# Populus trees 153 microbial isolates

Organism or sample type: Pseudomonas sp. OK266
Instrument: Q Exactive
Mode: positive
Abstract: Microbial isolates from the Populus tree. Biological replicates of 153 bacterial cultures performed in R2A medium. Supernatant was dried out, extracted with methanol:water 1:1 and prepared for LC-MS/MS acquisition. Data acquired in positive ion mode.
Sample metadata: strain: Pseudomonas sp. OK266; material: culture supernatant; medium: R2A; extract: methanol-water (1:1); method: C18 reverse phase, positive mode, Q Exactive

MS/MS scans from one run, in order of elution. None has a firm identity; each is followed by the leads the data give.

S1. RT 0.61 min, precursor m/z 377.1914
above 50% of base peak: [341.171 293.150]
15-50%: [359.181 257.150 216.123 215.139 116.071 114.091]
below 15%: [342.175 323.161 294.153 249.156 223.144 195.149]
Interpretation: Likely formula C16H28N2O8 ([M+H]+, ion C16H29N2O8+). (p = 0.86).
Chance of each structure for C16H28N2O8 [M+H]+: CC(C)C(NCC(=O)C(O)C(O)C(O)CO)C(=O)N1CCCC1C(=O)O (in silico), p=0.12 | other, p=0.88
Peak formulas, by exact mass: m/z 114.091 C6H12NO+ | m/z 116.071 C5H10NO2+ | m/z 195.149 C11H19N2O+ (C5H10O7 lost) | m/z 215.139 C10H19N2O3+ (C6H10O5 lost) | m/z 216.123 C10H18NO4+ (C6H11NO4 lost) | m/z 223.144 C12H19N2O2+ (C4H10O6 lost) | m/z 257.150 C12H21N2O4+ (C4H8O4 lost) | m/z 293.150 C15H21N2O4+ (CH8O4 lost) | m/z 323.161 C16H23N2O5+ (3 H2O lost) | m/z 341.171 C16H25N2O6+ (2 H2O lost) | m/z 359.181 C16H27N2O7+ (H2O lost)

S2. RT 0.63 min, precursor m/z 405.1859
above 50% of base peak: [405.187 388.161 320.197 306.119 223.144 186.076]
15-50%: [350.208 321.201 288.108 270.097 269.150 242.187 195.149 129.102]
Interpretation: Precursor loses NH3 to 388.161.

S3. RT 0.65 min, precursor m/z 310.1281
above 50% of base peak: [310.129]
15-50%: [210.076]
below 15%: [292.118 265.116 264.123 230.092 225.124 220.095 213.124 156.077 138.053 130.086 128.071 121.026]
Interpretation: Likely formula C15H19NO6 ([M+H]+, ion C15H20NO6+).

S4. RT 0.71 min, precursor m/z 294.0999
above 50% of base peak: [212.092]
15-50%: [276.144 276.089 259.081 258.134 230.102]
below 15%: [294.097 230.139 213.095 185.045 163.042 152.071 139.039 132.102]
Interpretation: Precursor loses H2O to 276.089. Ranked ion formulas (unconfirmed): C11H20NO6S+ (61% of fragment height). If right, neutral C11H19NO6S, [M+H]+. If C11H20NO6S+: assigned ions: 230.139 C11H20NO4+, 230.102 C10H16NO5+, 212.092 C10H14NO4+, 185.045 C8H9O5+, 163.042 C6H11O3S+, 152.071 C8H10NO2+, 139.039 C7H7O3+, 132.102 C6H14NO2+.

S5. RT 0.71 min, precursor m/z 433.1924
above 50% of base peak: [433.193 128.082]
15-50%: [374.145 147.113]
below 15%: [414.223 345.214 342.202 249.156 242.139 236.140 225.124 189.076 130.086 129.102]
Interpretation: Low-mass fragments fit 147.113 C6H15N2O2+, 130.086 C6H12NO2+, 128.082 C5H10N3O+. Ranked ion formulas (unconfirmed): C17H29N4O9+ (93% of fragment height).

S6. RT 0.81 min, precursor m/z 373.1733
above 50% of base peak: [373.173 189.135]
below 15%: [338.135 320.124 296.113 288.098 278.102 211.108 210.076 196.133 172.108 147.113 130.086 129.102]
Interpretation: Low-mass fragments fit 172.108 C7H14N3O2+, 147.113 C6H15N2O2+, 130.086 C6H12NO2+. Ranked ion formulas (unconfirmed): C15H25N4O7+ (96% of fragment height).

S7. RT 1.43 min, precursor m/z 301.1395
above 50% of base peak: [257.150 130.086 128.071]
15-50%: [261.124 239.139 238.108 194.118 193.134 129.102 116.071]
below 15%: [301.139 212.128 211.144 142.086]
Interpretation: Likely formula C13H20N2O6 ([M+H]+, ion C13H21N2O6+). Class: Carboxylic acids and derivatives. (p = 0.89).
Peak formulas, by exact mass: m/z 116.071 C5H10NO2+ (C8H11NO4 lost) | m/z 128.071 C6H10NO2+ (C7H11NO4 lost) | m/z 130.086 C6H12NO2+ (C7H9NO4 lost) | m/z 142.086 C7H12NO2+ (C6H9NO4 lost) | m/z 193.134 C11H17N2O+ (C2H4O5 lost) | m/z 194.118 C11H16NO2+ (C2H5NO4 lost) | m/z 211.144 C11H19N2O2+ (C2H2O4 lost) | m/z 212.128 C11H18NO3+ (C2H3NO3 lost) | m/z 238.108 C12H16NO4+ (CH5NO2 lost) | m/z 239.139 C12H19N2O3+ (CH2O3 lost) | m/z 257.150 C12H21N2O4+ (CO2 lost) | m/z 301.139 C13H21N2O6+ (precursor)

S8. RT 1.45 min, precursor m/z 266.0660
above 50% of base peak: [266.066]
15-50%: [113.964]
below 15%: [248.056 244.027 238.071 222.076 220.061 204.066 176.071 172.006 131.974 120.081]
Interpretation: Ion formula C12H12NO6+; adduct and structure open. This scan alone may not settle the call.

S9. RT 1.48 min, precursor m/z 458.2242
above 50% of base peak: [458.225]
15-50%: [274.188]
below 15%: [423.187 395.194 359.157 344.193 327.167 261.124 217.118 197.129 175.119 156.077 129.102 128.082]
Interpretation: Likely formula C19H31N5O8 ([M+H]+, ion C19H32N5O8+). This scan alone may not settle the call. (p = 0.77).
Peak formulas, by exact mass: m/z 128.082 C5H10N3O+ | m/z 156.077 C6H10N3O2+ | m/z 175.119 C6H15N4O2+ | m/z 197.129 C10H17N2O2+ | m/z 217.118 C9H17N2O4+ | m/z 261.124 C14H17N2O3+ (C5H15N3O5 lost) | m/z 274.188 C11H24N5O3+ (C8H8O5 lost) | m/z 327.167 C14H23N4O5+ (C5H9NO3 lost) | m/z 344.193 C14H26N5O5+ (C5H6O3 lost) | m/z 359.157 C14H23N4O7+ (C5H9NO lost) | m/z 395.194 C18H27N4O6+ (CH5NO2 lost) | m/z 423.187 C19H27N4O7+ (H2O + NH3 lost) | m/z 458.225 C19H32N5O8+ (precursor)

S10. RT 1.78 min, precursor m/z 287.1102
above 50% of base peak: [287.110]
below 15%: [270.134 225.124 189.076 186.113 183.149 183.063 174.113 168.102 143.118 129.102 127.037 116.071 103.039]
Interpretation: Low-mass fragments fit 116.071 C5H10NO2+, 103.039 C4H7O3+.

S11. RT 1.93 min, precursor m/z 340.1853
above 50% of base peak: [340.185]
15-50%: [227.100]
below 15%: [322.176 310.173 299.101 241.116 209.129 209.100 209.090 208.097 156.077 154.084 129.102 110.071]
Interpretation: Ion formula probably C14H27N3NaO5+. This scan alone may not settle the call. (p = 0.82).
Peak formulas, by exact mass: m/z 110.071 C5H8N3+ | m/z 154.084 C6H13NNaO2+ (C8H14N2O3 lost) | m/z 156.077 C6H10N3O2+ (C8H17NaO3 lost) | m/z 208.097 C11H14NO3+ (C3H13N2NaO2 lost) | m/z 209.090 C8H14N2NaO3+ (C6H13NO2 lost) | m/z 209.129 C11H17N2O2+ (C3H10NNaO3 lost) | m/z 227.100 C8H16N2NaO4+ (C6H11NO lost) | m/z 241.116 C9H18N2NaO4+ (C5H9NO lost) | m/z 310.173 C13H25N3NaO4+ (CH2O lost) | m/z 340.185 C14H27N3NaO5+ (precursor)

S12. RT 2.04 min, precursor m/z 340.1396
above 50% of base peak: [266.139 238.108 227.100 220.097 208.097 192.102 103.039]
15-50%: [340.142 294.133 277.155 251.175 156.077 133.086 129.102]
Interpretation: Ion formula probably C16H22NO7+. (p = 0.90).
Peak formulas, by exact mass: m/z 103.039 C4H7O3+ | m/z 133.086 C6H13O3+ | m/z 192.102 C11H14NO2+ (C5H8O5 lost) | m/z 208.097 C11H14NO3+ (C5H8O4 lost) | m/z 220.097 C12H14NO3+ (C4H8O4 lost) | m/z 238.108 C12H16NO4+ (C4H6O3 lost) | m/z 266.139 C14H20NO4+ (C2H2O3 lost) | m/z 294.133 C15H20NO5+ (CH2O2 lost) | m/z 340.142 C16H22NO7+ (precursor)

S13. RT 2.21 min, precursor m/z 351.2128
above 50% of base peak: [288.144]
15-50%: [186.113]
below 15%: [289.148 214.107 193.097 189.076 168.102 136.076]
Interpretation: Ion formula probably C15H31N2O7+. This ion alone may not settle the call. (p = 0.58).
Peak formulas, by exact mass: m/z 136.076 C8H10NO+ | m/z 168.102 C9H14NO2+ (C6H17NO5 lost) | m/z 186.113 C9H16NO3+ (C6H15NO4 lost) | m/z 189.076 C8H13O5+ (C7H18N2O2 lost) | m/z 193.097 C10H13N2O2+ (C5H18O5 lost) | m/z 288.144 C13H22NO6+ (C2H9NO lost)

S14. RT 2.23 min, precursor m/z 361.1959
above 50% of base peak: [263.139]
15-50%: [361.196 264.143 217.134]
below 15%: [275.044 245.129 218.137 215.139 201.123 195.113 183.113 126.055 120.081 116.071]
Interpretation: Likely formula C16H28N2O7 ([M+H]+, ion C16H29N2O7+). This scan alone may not settle the call. (p = 0.76).
Peak formulas, by exact mass: m/z 116.071 C5H10NO2+ | m/z 120.081 C8H10N+ | m/z 126.055 C6H8NO2+ | m/z 183.113 C9H15N2O2+ (C7H14O5 lost) | m/z 195.113 C10H15N2O2+ (C6H14O5 lost) | m/z 201.123 C9H17N2O3+ (C7H12O4 lost) | m/z 215.139 C10H19N2O3+ (C6H10O4 lost) | m/z 217.134 C13H17N2O+ (C3H12O6 lost) | m/z 245.129 C14H17N2O2+ (C2H12O5 lost) | m/z 263.139 C14H19N2O3+ (C2H10O4 lost) | m/z 361.196 C16H29N2O7+ (precursor)

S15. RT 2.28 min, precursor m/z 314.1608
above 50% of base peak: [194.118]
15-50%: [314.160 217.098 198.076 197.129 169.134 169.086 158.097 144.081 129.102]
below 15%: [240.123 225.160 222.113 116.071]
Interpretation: Low-mass fragments fit 169.134 C9H17N2O+, 116.071 C5H10NO2+.

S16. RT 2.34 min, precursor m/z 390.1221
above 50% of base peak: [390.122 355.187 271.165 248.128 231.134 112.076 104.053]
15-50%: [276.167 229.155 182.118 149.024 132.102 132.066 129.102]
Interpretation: Low-mass fragments fit 132.102 C6H14NO2+, 132.066 C5H10NO3+, 112.076 C6H10NO+.

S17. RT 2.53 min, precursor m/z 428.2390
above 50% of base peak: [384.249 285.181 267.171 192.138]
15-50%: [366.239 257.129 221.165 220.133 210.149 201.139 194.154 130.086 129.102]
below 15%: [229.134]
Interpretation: Precursor loses CO2 to 384.249. Low-mass fragments fit 130.086 C6H12NO2+. Ranked ion formulas (unconfirmed): C20H34N3O7+ (90% of fragment height).

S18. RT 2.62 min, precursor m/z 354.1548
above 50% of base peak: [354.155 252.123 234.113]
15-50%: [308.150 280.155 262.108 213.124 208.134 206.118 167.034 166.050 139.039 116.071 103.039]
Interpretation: Likely formula C17H23NO7 ([M+H]+, ion C17H24NO7+). (p = 0.83).
Peak formulas, by exact mass: m/z 103.039 C4H7O3+ | m/z 116.071 C5H10NO2+ | m/z 139.039 C7H7O3+ | m/z 166.050 C8H8NO3+ (C9H16O4 lost) | m/z 167.034 C8H7O4+ (C9H17NO3 lost) | m/z 206.118 C12H16NO2+ (C5H8O5 lost) | m/z 208.134 C12H18NO2+ (C5H6O5 lost) | m/z 234.113 C13H16NO3+ (C4H8O4 lost) | m/z 252.123 C13H18NO4+ (C4H6O3 lost) | m/z 262.108 C14H16NO4+ (C3H8O3 lost) | m/z 280.155 C15H22NO4+ (C2H2O3 lost) | m/z 308.150 C16H22NO5+ (CH2O2 lost) | m/z 354.155 C17H24NO7+ (precursor)

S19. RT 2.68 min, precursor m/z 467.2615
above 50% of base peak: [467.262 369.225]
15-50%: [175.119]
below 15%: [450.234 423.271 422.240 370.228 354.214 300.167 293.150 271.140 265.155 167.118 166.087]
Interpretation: Ion formula probably C21H35N6O6+. (p = 0.75).
Peak formulas, by exact mass: m/z 166.087 C9H12NO2+ | m/z 167.118 C9H15N2O+ | m/z 175.119 C6H15N4O2+ | m/z 265.155 C14H21N2O3+ | m/z 271.140 C11H19N4O4+ (C10H16N2O2 lost) | m/z 293.150 C15H21N2O4+ (C6H14N4O2 lost) | m/z 300.167 C12H22N5O4+ (C9H13NO2 lost) | m/z 354.214 C16H28N5O4+ (C5H7NO2 lost) | m/z 369.225 C16H29N6O4+ (C5H6O2 lost) | m/z 422.240 C20H32N5O5+ (CH3NO lost) | m/z 423.271 C20H35N6O4+ (CO2 lost) | m/z 450.234 C21H32N5O6+ (NH3 lost) | m/z 467.262 C21H35N6O6+ (precursor)

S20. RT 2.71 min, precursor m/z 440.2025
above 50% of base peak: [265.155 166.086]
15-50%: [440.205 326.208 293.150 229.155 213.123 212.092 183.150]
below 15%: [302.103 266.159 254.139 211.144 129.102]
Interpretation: Likely formula C20H29N3O8 ([M+H]+, ion C20H30N3O8+). (p = 0.79).
Peak formulas, by exact mass: m/z 166.086 C9H12NO2+ | m/z 183.150 C10H19N2O+ | m/z 211.144 C11H19N2O2+ | m/z 212.092 C10H14NO4+ | m/z 213.123 C10H17N2O3+ | m/z 229.155 C11H21N2O3+ | m/z 254.139 C13H20NO4+ (C7H10N2O4 lost) | m/z 265.155 C14H21N2O3+ (C6H9NO5 lost) | m/z 293.150 C15H21N2O4+ (C5H9NO4 lost) | m/z 326.208 C16H28N3O4+ (C4H2O4 lost) | m/z 440.205 C20H30N3O8+ (precursor)

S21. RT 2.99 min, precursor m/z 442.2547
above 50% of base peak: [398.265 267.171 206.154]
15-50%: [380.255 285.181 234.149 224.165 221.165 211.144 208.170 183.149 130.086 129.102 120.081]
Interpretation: Ion formula probably C21H36N3O7+. (p = 0.72).
Peak formulas, by exact mass: m/z 120.081 C8H10N+ | m/z 130.086 C6H12NO2+ | m/z 183.149 C10H19N2O+ | m/z 206.154 C13H20NO+ | m/z 208.170 C13H22NO+ | m/z 211.144 C11H19N2O2+ | m/z 221.165 C13H21N2O+ | m/z 224.165 C13H22NO2+ | m/z 234.149 C14H20NO2+ | m/z 267.171 C14H23N2O3+ (C7H13NO4 lost) | m/z 285.181 C14H25N2O4+ (C7H11NO3 lost) | m/z 380.255 C20H34N3O4+ (CH2O3 lost) | m/z 398.265 C20H36N3O5+ (CO2 lost)

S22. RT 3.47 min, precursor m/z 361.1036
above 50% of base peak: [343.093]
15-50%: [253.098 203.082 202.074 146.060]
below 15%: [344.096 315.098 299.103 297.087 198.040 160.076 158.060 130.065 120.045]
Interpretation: Likely formula C17H16N2O7 ([M+H]+, ion C17H17N2O7+). (p = 0.71).
Peak formulas, by exact mass: m/z 120.045 C7H6NO+ | m/z 130.065 C9H8N+ | m/z 146.060 C9H8NO+ | m/z 158.060 C10H8NO+ | m/z 160.076 C10H10NO+ | m/z 198.040 C8H8NO5+ (C9H9NO2 lost) | m/z 202.074 C11H10N2O2+• | m/z 203.082 C11H11N2O2+ (C6H6O5 lost) | m/z 253.098 C15H13N2O2+ (C2H4O5 lost) | m/z 297.087 C16H13N2O4+ (CH2O2 + H2O lost) | m/z 299.103 C16H15N2O4+ (CH2O3 lost) | m/z 315.098 C16H15N2O5+ (CH2O2 lost) | m/z 343.093 C17H15N2O6+ (H2O lost)

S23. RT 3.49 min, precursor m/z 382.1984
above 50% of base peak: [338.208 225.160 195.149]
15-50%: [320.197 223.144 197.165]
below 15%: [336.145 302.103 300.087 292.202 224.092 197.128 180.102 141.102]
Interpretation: Precursor loses CO2 to 338.208. Low-mass fragments fit 141.102 C7H13N2O+. Ranked ion formulas (unconfirmed): C18H28N3O6+ (85% of fragment height).

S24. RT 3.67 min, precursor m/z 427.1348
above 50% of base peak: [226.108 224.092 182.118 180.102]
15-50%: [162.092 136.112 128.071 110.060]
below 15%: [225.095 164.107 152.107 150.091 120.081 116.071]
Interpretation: Ranked ion formulas (unconfirmed): C18H23N2O10+ (97% of fragment height). If right, neutral C18H22N2O10, [M+H]+. If C18H23N2O10+: main product ions: 226.108 C11H16NO4+, 224.092 C11H14NO4+, 182.118 C10H16NO2+, 180.102 C10H14NO2+, 164.107 C10H14NO+, 162.092 C10H12NO+, 152.107 C9H14NO+, 150.091 C9H12NO+, 136.112 C9H14N+, 128.071 C6H10NO2+, 120.081 C8H10N+, 116.071 C5H10NO2+, 110.060 C6H8NO+.

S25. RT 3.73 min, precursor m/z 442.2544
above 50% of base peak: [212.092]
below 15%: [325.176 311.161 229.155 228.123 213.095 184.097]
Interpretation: Likely formula C21H35N3O7 ([M+H]+, ion C21H36N3O7+). (p = 0.88).
Peak formulas, by exact mass: m/z 184.097 C9H14NO3+ | m/z 212.092 C10H14NO4+ | m/z 228.123 C11H18NO4+ | m/z 229.155 C11H21N2O3+ | m/z 311.161 C15H23N2O5+ (C6H13NO2 lost) | m/z 325.176 C16H25N2O5+ (C5H11NO2 lost)

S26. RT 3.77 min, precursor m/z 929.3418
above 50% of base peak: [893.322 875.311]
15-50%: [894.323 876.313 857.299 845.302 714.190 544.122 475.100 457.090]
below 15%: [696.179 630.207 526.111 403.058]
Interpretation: Precursor loses 2 H2O to 893.322, 3 H2O to 875.311.

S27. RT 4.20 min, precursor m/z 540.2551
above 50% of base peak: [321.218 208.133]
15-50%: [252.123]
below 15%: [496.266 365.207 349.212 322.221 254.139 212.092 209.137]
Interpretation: Precursor loses CO2 to 496.266. Ranked ion formulas (unconfirmed): C25H38N3O10+ (92% of fragment height).

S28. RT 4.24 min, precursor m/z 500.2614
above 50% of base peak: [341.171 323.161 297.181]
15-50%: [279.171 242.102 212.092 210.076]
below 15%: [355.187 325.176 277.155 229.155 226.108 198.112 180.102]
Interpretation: Precursor loses C8H13NO5 to 297.181.

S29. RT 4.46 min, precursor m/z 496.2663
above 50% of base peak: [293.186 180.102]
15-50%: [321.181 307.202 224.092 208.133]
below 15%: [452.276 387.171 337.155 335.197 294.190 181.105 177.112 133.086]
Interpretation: Precursor loses CO2 to 452.276, C8H13NO5 to 293.186. Low-mass fragments fit 133.086 C6H13O3+.
